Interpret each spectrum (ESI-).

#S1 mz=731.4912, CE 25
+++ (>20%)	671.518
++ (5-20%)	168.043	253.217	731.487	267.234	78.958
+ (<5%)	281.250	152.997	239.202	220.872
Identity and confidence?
Ion formula probably C39H72O10P-. Much of the strong signal is not assigned to this ion. The spectrum may be mixed. Eluted at 443 s.

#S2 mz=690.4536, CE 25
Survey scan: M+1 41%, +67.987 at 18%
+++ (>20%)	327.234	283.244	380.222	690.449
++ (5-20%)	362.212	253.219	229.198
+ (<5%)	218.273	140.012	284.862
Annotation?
Tentatively the lipid PE O-34:7 (C39H66NO7P, [M-H]-). (p = 0.60). Eluted at 444 s.
Assigned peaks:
- m/z 140.012 C2H7NO4P-
- m/z 253.219 C16H29O2-
- m/z 283.244 C21H31-
- m/z 327.234 C22H31O2-
- m/z 380.222 C17H35NO6P-
- m/z 690.449 C39H65NO7P- precursor

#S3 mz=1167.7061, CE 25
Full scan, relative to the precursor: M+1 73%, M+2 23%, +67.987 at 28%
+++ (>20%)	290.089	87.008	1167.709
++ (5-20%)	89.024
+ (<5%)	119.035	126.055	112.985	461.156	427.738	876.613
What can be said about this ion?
Ion formula probably C57H103N2O22-. (p = 0.70). Eluted at 445 s.
Assigned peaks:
- m/z 119.035 C4H7O4-
- m/z 290.089 C11H16NO8-
- m/z 1167.709 C57H103N2O22- precursor

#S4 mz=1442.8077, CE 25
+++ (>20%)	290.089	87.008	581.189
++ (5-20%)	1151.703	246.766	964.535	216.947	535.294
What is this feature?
[M-H]- of C68H121N3O29; a weak lead is GD3 d20:1/14:0, CCCCCCCCCCCCCCCC=CC(O)C(COC1OC(CO)C(OC2OC(CO)C(O)C(OC3(C(=O)O)CC(O)C(NC(C)=O)C(C(O)C(CO)OC4(C(=O)O)CC(O)C(NC(C)=O)C(C(O)C(O)CO)O4)O3)C2O)C(O)C1O)NC(=O)CCCCCCCCCCCCC or something close to it. Class: Sphingolipids. (p = 0.52). Eluted at 445 s.
Structure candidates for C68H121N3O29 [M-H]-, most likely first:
- GD3 d18:1/16:0, CCCCCCCCCCCCCC=CC(O)C(COC1OC(CO)C(OC2OC(CO)C(O)C(OC3(C(=O)O)CC(O)C(NC(C)=O)C(C(O)C(CO)OC4(C(=O)O)CC(O)C(NC(C)=O)C(C(O)C(O)CO)O4)O3)C2O)C(O)C1O)NC(=O)CCCCCCCCCCCCCCC (0.30)
- GD3 d20:1/14:0, CCCCCCCCCCCCCCCC=CC(O)C(COC1OC(CO)C(OC2OC(CO)C(O)C(OC3(C(=O)O)CC(O)C(NC(C)=O)C(C(O)C(CO)OC4(C(=O)O)CC(O)C(NC(C)=O)C(C(O)C(O)CO)O4)O3)C2O)C(O)C1O)NC(=O)CCCCCCCCCCCCC (0.13)
- other (0.57)
Assigned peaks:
- m/z 290.089 C11H16NO8-
- m/z 1151.703 C61H101NO19-•

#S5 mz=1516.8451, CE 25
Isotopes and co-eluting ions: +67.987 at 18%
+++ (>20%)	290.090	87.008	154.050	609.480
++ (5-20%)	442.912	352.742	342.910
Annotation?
Ion formula probably C71H126N3O31-. This scan alone may not settle the call. (p = 0.70). Eluted at 446 s.
Structure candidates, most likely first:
- GM1 d18:1/16:0, CCCCCCCCCCCCCC=CC(O)C(COC1OC(CO)C(OC2OC(CO)C(OC3OC(CO)C(O)C(OC4OC(CO)C(O)C(O)C4O)C3NC(C)=O)C(OC3(C(=O)O)CC(O)C(NC(C)=O)C(C(O)C(O)CO)O3)C2O)C(O)C1O)NC(=O)CCCCCCCCCCCCCCC as [M-H]- (0.18)
- GM1 d20:0/14:1, CCCCC=CCCCCCCCC(=O)NC(COC1OC(CO)C(OC2OC(CO)C(OC3OC(CO)C(O)C(OC4OC(CO)C(O)C(O)C4O)C3NC(C)=O)C(OC3(C(=O)O)CC(O)C(NC(C)=O)C(C(O)C(O)CO)O3)C2O)C(O)C1O)C(O)CCCCCCCCCCCCCCCCC as [M-H]- (0.04)
- GD3 d18:1/18:0, CCCCCCCCCCCCCC=CC(O)C(COC1OC(CO)C(OC2OC(CO)C(O)C(OC3(C(=O)O)CC(O)C(NC(C)=O)C(C(O)C(CO)OC4(C(=O)O)CC(O)C(NC(C)=O)C(C(O)C(O)CO)O4)O3)C2O)C(O)C1O)NC(=O)CCCCCCCCCCCCCCCCC as [M+HCOO]- (0.04)
- other (0.74)
Assigned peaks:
- m/z 290.090 C11H16NO8-

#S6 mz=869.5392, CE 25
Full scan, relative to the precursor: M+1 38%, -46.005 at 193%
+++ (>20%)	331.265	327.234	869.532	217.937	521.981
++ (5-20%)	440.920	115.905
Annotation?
The ion is C50H78O10P-. This scan alone may not settle the call. (p = 0.93). Eluted at 447 s.
Assigned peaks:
- m/z 327.234 C22H31O2-
- m/z 331.265 C22H35O2-
- m/z 869.532 C50H78O10P- precursor

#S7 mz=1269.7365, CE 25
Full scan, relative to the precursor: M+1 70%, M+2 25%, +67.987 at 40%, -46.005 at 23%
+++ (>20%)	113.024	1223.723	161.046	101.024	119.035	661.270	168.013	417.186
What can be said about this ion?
Ion formula probably C61H109N2O25-. (p = 0.65). Eluted at 447 s.
Assigned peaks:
- m/z 101.024 C4H5O3-
- m/z 113.024 C5H5O3-
- m/z 119.035 C4H7O4-
- m/z 161.046 C6H9O5-

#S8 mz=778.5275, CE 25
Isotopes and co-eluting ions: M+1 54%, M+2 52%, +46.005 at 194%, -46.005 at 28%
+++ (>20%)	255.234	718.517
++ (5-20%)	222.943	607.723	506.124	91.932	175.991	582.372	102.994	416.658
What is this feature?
Ion formula probably C40H77NO11P-. This scan alone may not settle the call. (p = 0.80). Eluted at 448 s.
Assigned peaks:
- m/z 255.234 C16H31O2-

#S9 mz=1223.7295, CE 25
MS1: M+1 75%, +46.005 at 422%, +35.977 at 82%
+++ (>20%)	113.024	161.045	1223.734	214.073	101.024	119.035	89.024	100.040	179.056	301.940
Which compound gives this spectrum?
Ion formula probably C60H107N2O23-. (p = 0.64). Eluted at 449 s.
Assigned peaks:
- m/z 89.024 C3H5O3-
- m/z 100.040 C4H6NO2-
- m/z 101.024 C4H5O3-
- m/z 113.024 C5H5O3-
- m/z 119.035 C4H7O4-
- m/z 179.056 C6H11O6-
- m/z 214.073 C9H12NO5-
- m/z 1223.734 C60H107N2O23- precursor

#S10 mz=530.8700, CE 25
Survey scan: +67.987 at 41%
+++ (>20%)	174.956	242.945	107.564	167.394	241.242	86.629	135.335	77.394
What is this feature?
Likely inorganic or metal-containing ion. This scan alone may not settle the call. (p = 0.78). Eluted at 449 s.

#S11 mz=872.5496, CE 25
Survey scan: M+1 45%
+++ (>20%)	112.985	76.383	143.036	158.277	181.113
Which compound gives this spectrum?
Ion formula probably C49H79NO10P-. This scan alone may not settle the call. Much of the strong signal is not assigned to this ion. Eluted at 450 s.

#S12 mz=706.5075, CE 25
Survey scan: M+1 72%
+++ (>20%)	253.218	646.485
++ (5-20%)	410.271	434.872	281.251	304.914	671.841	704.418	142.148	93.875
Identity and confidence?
Probably PC O-28:1, C36H72NO7P, as [M+HCOO]-. (p = 0.82). Eluted at 450 s.
Assigned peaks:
- m/z 253.218 C16H29O2-
- m/z 646.485 C35H69NO7P- loss of C2H4O2

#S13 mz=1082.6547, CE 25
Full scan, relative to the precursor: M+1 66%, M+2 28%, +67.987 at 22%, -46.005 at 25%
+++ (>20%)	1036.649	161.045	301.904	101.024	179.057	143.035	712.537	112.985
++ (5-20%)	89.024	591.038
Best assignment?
Mass differences fit CH2O2 to 1036.649. No confident formula. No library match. Eluted at 451 s.

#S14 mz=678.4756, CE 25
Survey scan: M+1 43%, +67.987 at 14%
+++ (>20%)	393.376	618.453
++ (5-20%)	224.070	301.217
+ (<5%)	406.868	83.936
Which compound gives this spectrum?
Tentatively the lipid LPC 26:1 (C34H68NO7P, [M+HCOO]-). (p = 0.62). Eluted at 452 s.
Assigned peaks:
- m/z 224.070 C7H15NO5P-
- m/z 393.376 C26H49O2-
- m/z 618.453 C33H65NO7P- loss of C2H4O2

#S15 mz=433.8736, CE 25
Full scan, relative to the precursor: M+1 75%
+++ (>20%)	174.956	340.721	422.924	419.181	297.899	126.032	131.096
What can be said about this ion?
Likely inorganic or metal-containing ion. (p = 0.65). Eluted at 453 s.

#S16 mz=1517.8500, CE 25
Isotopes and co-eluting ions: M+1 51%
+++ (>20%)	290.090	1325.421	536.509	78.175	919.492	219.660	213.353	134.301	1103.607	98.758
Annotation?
Ion formula probably C71H126N3O31-. The selected precursor is its M+1 isotope peak. Eluted at 453 s.

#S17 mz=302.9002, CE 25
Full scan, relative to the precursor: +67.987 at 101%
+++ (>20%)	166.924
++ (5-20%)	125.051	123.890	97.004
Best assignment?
Likely inorganic or metal-containing ion. (p = 0.65). Eluted at 454 s.

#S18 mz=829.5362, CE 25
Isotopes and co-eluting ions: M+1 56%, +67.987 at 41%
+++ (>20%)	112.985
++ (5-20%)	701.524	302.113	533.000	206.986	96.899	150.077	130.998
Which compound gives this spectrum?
Ion formula probably C41H79N2NaO11P-. Another ion of the same compound would help confirm this. (p = 0.77). Eluted at 455 s.
Assigned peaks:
- m/z 112.985 C2H2NaO4-

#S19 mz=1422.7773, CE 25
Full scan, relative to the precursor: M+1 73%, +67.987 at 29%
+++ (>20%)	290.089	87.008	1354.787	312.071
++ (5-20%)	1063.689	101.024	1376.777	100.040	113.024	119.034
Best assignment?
[M-H+HCOONa]- of C65H117N3O26; a weak lead is CCCCCCCCCCCCCC=CC(O)C(COC1OC(CO)C(OC2OC(CO)C(OC3OC(COC4(C(=O)O)CC(O)C(NC(C)=O)C(C(O)C(O)CO)O4)C(O)C(O)C3NC(C)=O)C(O)C2O)C(O)C1O)NC(=O)CCCCCCCCCCCCCCC or something close to it. Another ion of the same compound would help confirm this. (p = 0.52). Eluted at 456 s.
Assigned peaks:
- m/z 100.040 C4H6NO2-
- m/z 101.024 C4H5O3-
- m/z 113.024 C5H5O3-
- m/z 290.089 C11H16NO8-
- m/z 312.071 C11H15NNaO8-
- m/z 1063.689 C52H100N2NaO18-

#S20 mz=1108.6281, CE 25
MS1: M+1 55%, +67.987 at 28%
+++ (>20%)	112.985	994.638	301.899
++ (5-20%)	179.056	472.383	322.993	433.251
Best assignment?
Ion formula probably C52H95NNaO22-. Another ion of the same compound would help confirm this. Eluted at 456 s.

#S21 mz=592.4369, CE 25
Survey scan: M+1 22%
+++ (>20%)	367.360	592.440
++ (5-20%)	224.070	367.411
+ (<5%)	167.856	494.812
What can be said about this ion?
Ion formula probably C31H63NO7P-. (p = 0.60). Eluted at 456 s.
Structure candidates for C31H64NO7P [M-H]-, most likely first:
- CCCCCCCCCCCCCCCCCCCCCCCC(=O)OCC(O)COP(=O)(O)OCCN(C)C (0.42)
- other (0.58)
Assigned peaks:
- m/z 224.070 C7H15NO5P-
- m/z 367.360 C24H47O2-
- m/z 592.440 C31H63NO7P- precursor

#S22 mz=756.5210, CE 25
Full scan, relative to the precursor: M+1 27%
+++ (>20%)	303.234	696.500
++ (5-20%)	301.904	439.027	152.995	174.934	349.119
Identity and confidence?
Mass differences fit C2H4O2 to 696.500. No confident formula. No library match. Eluted at 456 s.

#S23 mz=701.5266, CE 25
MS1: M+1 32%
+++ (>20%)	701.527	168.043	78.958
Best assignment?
Ion formula probably C38H74N2O7P-. Another ion of the same compound would help confirm this. (p = 0.80). Eluted at 457 s.
Assigned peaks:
- m/z 168.043 C4H11NO4P-
- m/z 701.527 C38H74N2O7P- precursor

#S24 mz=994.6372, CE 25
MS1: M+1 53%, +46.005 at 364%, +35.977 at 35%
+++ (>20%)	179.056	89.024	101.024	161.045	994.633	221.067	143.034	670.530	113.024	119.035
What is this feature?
[M-H]- of C50H93NO18; a weak lead is iGb3Cer d18:1/14:0, CCCCCCCCCCCCCC=CC(O)C(COC1OC(CO)C(OC2OC(CO)C(O)C(OC3OC(CO)C(O)C(O)C3O)C2O)C(O)C1O)NC(=O)CCCCCCCCCCCCC or something close to it. (p = 0.52). Eluted at 457 s.
Assigned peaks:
- m/z 113.024 C5H5O3-
- m/z 119.035 C4H7O4-
- m/z 161.045 C6H9O5-
- m/z 179.056 C6H11O6-
- m/z 221.067 C8H13O7-
- m/z 670.530 C38H72NO8-
- m/z 994.633 C50H92NO18- precursor

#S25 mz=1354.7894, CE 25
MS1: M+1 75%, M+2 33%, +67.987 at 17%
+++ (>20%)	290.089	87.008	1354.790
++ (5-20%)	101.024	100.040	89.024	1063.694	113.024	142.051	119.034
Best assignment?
[M-H]- of C65H117N3O26; a weak lead is CCCCCCCCCCCCCC=CC(O)C(COC1OC(CO)C(OC2OC(CO)C(OC3OC(COC4(C(=O)O)CC(O)C(NC(C)=O)C(C(O)C(O)CO)O4)C(O)C(O)C3NC(C)=O)C(O)C2O)C(O)C1O)NC(=O)CCCCCCCCCCCCCCC or something close to it. (p = 0.53). Eluted at 458 s.
Structure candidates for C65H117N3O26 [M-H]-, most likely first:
- GM2 d18:1/16:0, CCCCCCCCCCCCCC=CC(O)C(COC1OC(CO)C(OC2OC(CO)C(OC3OC(CO)C(O)C(O)C3NC(C)=O)C(OC3(C(=O)O)CC(O)C(NC(C)=O)C(C(O)C(O)CO)O3)C2O)C(O)C1O)NC(=O)CCCCCCCCCCCCCCC (0.30)
- GM2 d20:1/14:0, CCCCCCCCCCCCCCCC=CC(O)C(COC1OC(CO)C(OC2OC(CO)C(OC3OC(CO)C(O)C(O)C3NC(C)=O)C(OC3(C(=O)O)CC(O)C(NC(C)=O)C(C(O)C(O)CO)O3)C2O)C(O)C1O)NC(=O)CCCCCCCCCCCCC (0.23)
- CCCCCCCCCCCCCC=CC(O)C(COC1OC(CO)C(OC2OC(CO)C(OC3OC(COC4(C(=O)O)CC(O)C(NC(C)=O)C(C(O)C(O)CO)O4)C(O)C(O)C3NC(C)=O)C(O)C2O)C(O)C1O)NC(=O)CCCCCCCCCCCCCCC (0.03)
- other (0.44)
Assigned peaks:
- m/z 142.051 C6H8NO3-
- m/z 290.089 C11H16NO8-
- m/z 1354.790 C65H116N3O26- precursor

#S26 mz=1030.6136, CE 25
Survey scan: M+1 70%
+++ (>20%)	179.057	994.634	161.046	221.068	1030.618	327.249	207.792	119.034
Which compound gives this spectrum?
[M+Cl]- of C50H93NO18; a weak lead is iGb3Cer d18:1/14:0, CCCCCCCCCCCCCC=CC(O)C(COC1OC(CO)C(OC2OC(CO)C(O)C(OC3OC(CO)C(O)C(O)C3O)C2O)C(O)C1O)NC(=O)CCCCCCCCCCCCC or something close to it. Another ion of the same compound would help confirm this. (p = 0.51). Eluted at 459 s.
Assigned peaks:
- m/z 161.046 C6H9O5-
- m/z 179.057 C6H11O6-
- m/z 221.068 C8H13O7-
- m/z 994.634 C50H92NO18- loss of HCl
- m/z 1030.618 C50H93ClNO18- precursor

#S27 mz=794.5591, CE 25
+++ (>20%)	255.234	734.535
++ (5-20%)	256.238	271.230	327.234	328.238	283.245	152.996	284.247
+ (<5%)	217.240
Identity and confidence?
Tentatively the lipid PC 32:0;O (C40H80NO9P, [M+HCOO]-). (p = 0.51) The spectrum may be mixed. Eluted at 460 s.
Assigned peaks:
- m/z 152.996 C3H6O5P-
- m/z 255.234 C16H31O2-
- m/z 283.245 C21H31-
- m/z 327.234 C22H31O2-
- m/z 734.535 C39H77NO9P- loss of C2H4O2

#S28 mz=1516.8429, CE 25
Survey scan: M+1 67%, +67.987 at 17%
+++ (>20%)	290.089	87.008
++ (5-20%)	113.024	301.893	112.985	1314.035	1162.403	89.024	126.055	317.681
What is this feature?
Ion formula probably C71H126N3O31-. (p = 0.72). Eluted at 461 s.
Structure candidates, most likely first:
- GM1 d18:1/16:0, CCCCCCCCCCCCCC=CC(O)C(COC1OC(CO)C(OC2OC(CO)C(OC3OC(CO)C(O)C(OC4OC(CO)C(O)C(O)C4O)C3NC(C)=O)C(OC3(C(=O)O)CC(O)C(NC(C)=O)C(C(O)C(O)CO)O3)C2O)C(O)C1O)NC(=O)CCCCCCCCCCCCCCC as [M-H]- (0.19)
- GM1b d18:1/16:0, CCCCCCCCCCCCCC=CC(O)C(COC1OC(CO)C(OC2OC(CO)C(OC3OC(CO)C(O)C(OC4OC(CO)C(O)C(OC5(C(=O)O)CC(O)C(NC(C)=O)C(C(O)C(O)CO)O5)C4O)C3NC(C)=O)C(O)C2O)C(O)C1O)NC(=O)CCCCCCCCCCCCCCC as [M-H]- (0.04)
- GD3 d18:1/18:0, CCCCCCCCCCCCCC=CC(O)C(COC1OC(CO)C(OC2OC(CO)C(O)C(OC3(C(=O)O)CC(O)C(NC(C)=O)C(C(O)C(CO)OC4(C(=O)O)CC(O)C(NC(C)=O)C(C(O)C(O)CO)O4)O3)C2O)C(O)C1O)NC(=O)CCCCCCCCCCCCCCCCC as [M+HCOO]- (0.04)
- other (0.73)
Assigned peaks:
- m/z 290.089 C11H16NO8-

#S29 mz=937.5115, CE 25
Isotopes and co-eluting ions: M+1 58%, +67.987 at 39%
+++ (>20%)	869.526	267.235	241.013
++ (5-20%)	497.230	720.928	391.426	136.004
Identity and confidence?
Ion formula probably C49H78O15P-. Eluted at 462 s.

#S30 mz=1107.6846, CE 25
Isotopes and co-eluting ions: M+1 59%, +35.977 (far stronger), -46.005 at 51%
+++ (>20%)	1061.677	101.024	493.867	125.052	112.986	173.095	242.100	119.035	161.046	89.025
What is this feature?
Ion formula probably C55H99N2O20-. Another ion of the same compound would help confirm this. Eluted at 463 s.

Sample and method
Organism: Homo sapiens
Mass spectrometer: ABI Sciex 6600 TripleTOF
Run details: genotype: wild type; material: Cultured cells; strain: PLC/PRF/5 (PLC) hepatocellular carcinoma cell line; chromatography: HILIC; ACQUITY UPLC BEH Amide (100 x 2.1mm,1.7um)
Study: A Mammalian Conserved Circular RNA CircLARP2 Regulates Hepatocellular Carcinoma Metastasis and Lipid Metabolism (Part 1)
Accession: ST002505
